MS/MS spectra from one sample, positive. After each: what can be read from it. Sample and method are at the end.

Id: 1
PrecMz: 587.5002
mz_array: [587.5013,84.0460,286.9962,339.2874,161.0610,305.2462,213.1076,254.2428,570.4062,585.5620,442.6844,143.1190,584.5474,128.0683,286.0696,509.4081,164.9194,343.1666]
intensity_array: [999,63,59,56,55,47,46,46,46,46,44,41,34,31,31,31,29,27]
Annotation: The ion is C36H68NaO4+. Another ion of the same compound would help confirm this. It comes off at 10.1 min.

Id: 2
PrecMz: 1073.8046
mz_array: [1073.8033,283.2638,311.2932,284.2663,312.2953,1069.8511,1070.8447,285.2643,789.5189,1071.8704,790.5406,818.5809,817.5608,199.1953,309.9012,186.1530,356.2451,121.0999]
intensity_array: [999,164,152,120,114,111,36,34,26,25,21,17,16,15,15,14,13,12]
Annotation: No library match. No confident formula. It comes off at 12.0 min.

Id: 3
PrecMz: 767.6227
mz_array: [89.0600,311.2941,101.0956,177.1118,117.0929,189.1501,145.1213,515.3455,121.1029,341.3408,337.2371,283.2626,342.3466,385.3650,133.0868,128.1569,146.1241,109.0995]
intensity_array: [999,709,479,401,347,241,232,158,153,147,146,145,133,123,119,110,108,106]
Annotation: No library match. No confident formula. Fragments with one fitting formula: 89.0600 C4H9O2+. Commonly read as 89.0600 (polyethylene glycol unit), though other structures fit. It comes off at 8.3 min.

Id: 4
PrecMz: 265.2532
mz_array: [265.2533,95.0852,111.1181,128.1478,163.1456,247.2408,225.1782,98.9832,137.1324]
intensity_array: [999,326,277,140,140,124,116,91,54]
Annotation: Assigned ions: 137.1324 C10H17+, 95.0852 C7H11+. Tentative composition C18H33O+. May be an in-source fragment. It comes off at 11.8 min.

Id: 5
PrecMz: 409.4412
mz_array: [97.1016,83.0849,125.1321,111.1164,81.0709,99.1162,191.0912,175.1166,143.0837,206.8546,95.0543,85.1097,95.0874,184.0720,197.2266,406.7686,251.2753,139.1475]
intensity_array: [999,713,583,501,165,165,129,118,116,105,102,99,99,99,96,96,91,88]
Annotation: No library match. Candidate ion formulas, none certain: C28H57O+ 0.73. Top candidate: [M+H]+ of C28H56O. Under C28H57O+: peaks explained: 125.1321 C9H17+, 111.1164 C8H15+, 99.1162 C7H15+, 97.1016 C7H13+, 83.0849 C6H11+, 81.0709 C6H9+. It comes off at 10.0 min.

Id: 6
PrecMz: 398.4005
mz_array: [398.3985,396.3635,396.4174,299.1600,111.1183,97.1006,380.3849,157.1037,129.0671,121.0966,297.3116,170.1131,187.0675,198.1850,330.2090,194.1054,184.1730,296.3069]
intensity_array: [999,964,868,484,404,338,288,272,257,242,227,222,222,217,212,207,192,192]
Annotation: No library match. No confident formula. Fragments with one fitting formula: 121.0966 C4H13N2O2+, 97.1006 C7H13+. It comes off at 8.7 min.

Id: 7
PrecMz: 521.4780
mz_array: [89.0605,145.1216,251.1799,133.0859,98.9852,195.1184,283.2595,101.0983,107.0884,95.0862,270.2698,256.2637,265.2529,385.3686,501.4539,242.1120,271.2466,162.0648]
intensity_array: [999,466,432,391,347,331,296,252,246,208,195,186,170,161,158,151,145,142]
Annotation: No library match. No confident formula. Fragments with one fitting formula: 133.0859 C6H13O3+, 95.0862 C7H11+, 89.0605 C4H9O2+. Commonly read as 133.0859 (polyethylene glycol unit), 89.0605 (polyethylene glycol unit), though other structures fit. It comes off at 8.9 min.

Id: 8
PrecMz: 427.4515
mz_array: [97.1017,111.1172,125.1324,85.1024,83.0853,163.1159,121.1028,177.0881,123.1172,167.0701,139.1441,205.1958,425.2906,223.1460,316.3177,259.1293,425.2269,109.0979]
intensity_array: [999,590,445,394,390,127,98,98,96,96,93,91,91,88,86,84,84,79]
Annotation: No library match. Candidate ion formulas, none certain: C28H59O2+ 0.64. Top candidate: [M+H]+ of C28H58O2. Under C28H59O2+: fragments: 125.1324 C9H17+, 111.1172 C8H15+, 97.1017 C7H13+, 83.0853 C6H11+. It comes off at 10.1 min.

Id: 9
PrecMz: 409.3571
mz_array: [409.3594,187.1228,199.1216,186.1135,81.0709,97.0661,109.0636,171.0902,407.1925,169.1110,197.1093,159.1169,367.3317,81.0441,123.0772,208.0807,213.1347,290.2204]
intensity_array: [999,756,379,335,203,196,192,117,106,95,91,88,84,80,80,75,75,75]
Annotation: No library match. No confident formula. Fragments with one fitting formula: 159.1169 C12H15+, 81.0441 C4H5N2+. It comes off at 9.3 min.

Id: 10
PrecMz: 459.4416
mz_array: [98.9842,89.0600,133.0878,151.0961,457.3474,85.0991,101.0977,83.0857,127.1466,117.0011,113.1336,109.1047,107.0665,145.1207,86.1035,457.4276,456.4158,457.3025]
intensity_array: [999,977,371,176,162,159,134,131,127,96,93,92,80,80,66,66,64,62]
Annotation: Main product ions: 151.0961 C6H15O4+, 83.0857 C6H11+. Tentative composition C28H59O4+. Some main peaks are unassigned, so the spectrum may be mixed. It comes off at 9.1 min.

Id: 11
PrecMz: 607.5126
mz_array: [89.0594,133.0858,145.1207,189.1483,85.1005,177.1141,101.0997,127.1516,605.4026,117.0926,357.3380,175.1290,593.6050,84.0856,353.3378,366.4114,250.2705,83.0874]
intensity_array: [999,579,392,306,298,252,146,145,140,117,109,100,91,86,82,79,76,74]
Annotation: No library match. No confident formula. Fragments with one fitting formula: 133.0858 C6H13O3+, 89.0594 C4H9O2+. Commonly read as 133.0858 (polyethylene glycol unit), 89.0594 (polyethylene glycol unit), though other structures fit. It comes off at 7.9 min.

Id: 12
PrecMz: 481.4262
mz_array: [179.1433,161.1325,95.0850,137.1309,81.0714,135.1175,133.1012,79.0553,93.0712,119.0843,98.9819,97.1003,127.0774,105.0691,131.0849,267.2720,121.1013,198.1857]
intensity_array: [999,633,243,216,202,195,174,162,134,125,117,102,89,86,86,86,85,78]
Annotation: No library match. Candidate ion formulas, none certain: C30H57O4+ 0.65. Top candidate: [M+H]+ of C30H56O4. Under C30H57O4+: fragments: 179.1433 C12H19O+, 161.1325 C12H17+, 95.0850 C7H11+. It comes off at 8.8 min.

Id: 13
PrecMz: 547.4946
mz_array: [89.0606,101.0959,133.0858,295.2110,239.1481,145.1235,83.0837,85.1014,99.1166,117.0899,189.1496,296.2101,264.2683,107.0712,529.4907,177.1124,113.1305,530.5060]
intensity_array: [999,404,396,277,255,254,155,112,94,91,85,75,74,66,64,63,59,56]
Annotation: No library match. No confident formula. Fragments with one fitting formula: 133.0858 C6H13O3+, 101.0959 C6H13O+, 99.1166 C7H15+, 85.1014 C6H13+. Commonly read as 133.0858 (polyethylene glycol unit), though other structures fit. It comes off at 8.7 min.

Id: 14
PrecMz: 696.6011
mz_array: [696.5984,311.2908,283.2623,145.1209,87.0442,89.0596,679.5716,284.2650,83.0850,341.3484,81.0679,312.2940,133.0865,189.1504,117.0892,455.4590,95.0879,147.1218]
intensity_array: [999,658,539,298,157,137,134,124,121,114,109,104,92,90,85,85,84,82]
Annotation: Tentative composition C38H82NO9+. Another ion of the same compound would help confirm this. It comes off at 8.4 min.

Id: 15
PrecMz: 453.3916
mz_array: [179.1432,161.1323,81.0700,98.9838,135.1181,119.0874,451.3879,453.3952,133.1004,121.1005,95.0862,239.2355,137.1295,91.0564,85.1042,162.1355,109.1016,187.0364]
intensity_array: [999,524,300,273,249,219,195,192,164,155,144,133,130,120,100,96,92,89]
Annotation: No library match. No confident formula. Fragments with one fitting formula: 161.1323 C12H17+, 109.1016 C8H13+, 95.0862 C7H11+, 81.0700 C6H9+. It comes off at 8.3 min.

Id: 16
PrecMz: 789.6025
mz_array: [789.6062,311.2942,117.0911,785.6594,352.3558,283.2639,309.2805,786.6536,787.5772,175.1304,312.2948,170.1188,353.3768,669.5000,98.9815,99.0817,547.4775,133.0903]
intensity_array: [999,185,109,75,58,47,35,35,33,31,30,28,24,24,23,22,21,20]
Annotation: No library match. No confident formula. Fragments with one fitting formula: 117.0911 C6H13O2+. It comes off at 8.3 min.

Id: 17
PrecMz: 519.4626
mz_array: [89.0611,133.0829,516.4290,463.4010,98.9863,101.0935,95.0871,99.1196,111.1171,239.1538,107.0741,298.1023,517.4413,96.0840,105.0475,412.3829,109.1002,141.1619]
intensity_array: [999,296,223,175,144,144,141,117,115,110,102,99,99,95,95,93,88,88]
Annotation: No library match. No confident formula. Precursor loses C4H8 to 463.4010. Fragments with one fitting formula: 111.1171 C8H15+. It comes off at 8.2 min.

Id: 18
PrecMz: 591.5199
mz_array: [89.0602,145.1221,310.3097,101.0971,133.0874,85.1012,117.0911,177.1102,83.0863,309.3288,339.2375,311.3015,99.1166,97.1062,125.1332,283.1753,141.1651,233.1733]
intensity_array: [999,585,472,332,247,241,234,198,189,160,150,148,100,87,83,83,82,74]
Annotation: Assigned ions: 145.1221 C8H17O2+, 101.0971 C6H13O+. Tentative composition C34H71O7+. (p = 0.61). It comes off at 8.6 min.

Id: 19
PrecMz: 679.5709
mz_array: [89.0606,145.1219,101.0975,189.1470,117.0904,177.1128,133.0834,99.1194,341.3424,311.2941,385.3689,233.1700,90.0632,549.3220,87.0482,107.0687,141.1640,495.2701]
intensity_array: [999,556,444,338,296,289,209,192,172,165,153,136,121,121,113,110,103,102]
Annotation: Tentative composition C38H79O9+. (p = 0.65). It comes off at 8.4 min.

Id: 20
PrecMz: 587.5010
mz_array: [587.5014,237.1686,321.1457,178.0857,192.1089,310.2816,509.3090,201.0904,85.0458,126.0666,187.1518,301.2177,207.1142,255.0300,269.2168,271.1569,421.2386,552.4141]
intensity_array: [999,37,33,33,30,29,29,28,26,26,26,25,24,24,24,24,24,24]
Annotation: The ion is C36H68NaO4+. Another ion of the same compound would help confirm this. It comes off at 11.7 min.

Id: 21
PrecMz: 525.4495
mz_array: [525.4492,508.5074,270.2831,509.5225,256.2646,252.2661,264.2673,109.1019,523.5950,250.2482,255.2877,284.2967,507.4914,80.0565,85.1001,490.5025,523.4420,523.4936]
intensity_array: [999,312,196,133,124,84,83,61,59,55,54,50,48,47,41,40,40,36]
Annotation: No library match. No confident formula. Fragments with one fitting formula: 109.1019 C8H13+. It comes off at 8.9 min.

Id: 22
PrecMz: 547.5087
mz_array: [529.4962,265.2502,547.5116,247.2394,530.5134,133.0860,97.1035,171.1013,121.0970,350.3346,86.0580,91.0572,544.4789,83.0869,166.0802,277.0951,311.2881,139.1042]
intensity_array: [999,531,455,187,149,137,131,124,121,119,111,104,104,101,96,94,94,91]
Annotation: Peaks explained: 529.4962 C36H65O2+, 171.1013 C9H15O3+. The ion is C36H67O3+. It comes off at 11.9 min.

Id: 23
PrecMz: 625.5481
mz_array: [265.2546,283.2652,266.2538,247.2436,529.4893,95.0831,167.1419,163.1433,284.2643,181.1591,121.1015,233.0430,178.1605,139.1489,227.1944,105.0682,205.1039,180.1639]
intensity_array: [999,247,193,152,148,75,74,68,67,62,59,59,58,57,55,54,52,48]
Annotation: Tentative composition C37H73N2O5+. This scan alone may not settle the call. It comes off at 12.0 min.

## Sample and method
Organism or sample type: Homo sapiens
Mass spectrometer: maXis
Preparation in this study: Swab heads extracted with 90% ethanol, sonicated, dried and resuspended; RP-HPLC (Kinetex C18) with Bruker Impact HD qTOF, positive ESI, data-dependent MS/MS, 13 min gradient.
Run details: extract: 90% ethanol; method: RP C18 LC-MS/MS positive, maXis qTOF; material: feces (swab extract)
Dataset: AMG 500 antibiotics 09222016
MassIVE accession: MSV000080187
